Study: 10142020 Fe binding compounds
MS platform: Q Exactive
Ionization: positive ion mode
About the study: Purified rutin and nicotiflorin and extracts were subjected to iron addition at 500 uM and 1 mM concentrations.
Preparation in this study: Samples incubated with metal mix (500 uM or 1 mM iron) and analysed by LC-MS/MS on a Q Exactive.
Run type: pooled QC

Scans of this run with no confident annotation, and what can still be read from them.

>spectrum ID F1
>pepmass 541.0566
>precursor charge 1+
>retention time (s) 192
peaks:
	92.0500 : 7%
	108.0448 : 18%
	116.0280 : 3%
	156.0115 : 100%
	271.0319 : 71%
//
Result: The ion at 271.0319 would be the monomer if this is a proton-bound dimer. Small ions: 108.0448 C6H6NO+, 92.0500 C6H6N+.

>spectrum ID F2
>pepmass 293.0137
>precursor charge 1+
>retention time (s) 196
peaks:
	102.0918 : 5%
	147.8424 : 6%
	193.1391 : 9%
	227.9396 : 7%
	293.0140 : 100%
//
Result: The ion is C9H10N4NaO2S2+. This ion alone may not settle the call.

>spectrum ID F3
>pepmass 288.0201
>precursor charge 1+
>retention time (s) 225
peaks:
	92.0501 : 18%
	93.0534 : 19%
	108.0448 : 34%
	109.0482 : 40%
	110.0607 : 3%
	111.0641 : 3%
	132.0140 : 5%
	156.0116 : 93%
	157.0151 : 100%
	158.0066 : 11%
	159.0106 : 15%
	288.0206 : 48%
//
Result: The ion is C10H11ClN3O3S+. (p = 0.94).
Annotated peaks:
  92.0501 C6H6N+ loss of C4H5ClN2O3S
  108.0448 C6H6NO+ loss of C4H5ClN2O2S
  156.0116 C6H6NO2S+ loss of C4H5ClN2O
  159.0106 C6H7O3S+ loss of C4H4ClN3
  288.0206 C10H11ClN3O3S+ (precursor)

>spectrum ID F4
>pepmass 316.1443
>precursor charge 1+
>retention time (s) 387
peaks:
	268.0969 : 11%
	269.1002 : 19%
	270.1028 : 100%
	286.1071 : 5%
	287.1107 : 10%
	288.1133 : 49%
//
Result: Candidate ion formulas, none certain: C20H18N3O+ 0.51. The first would be C20H17N3O as [M+H]+. Assuming C20H18N3O+: fragments: 288.1133 C18H14N3O+, 270.1028 C18H12N3+. Precursor loses C2H4 to 288.1133, C2H6O to 270.1028.
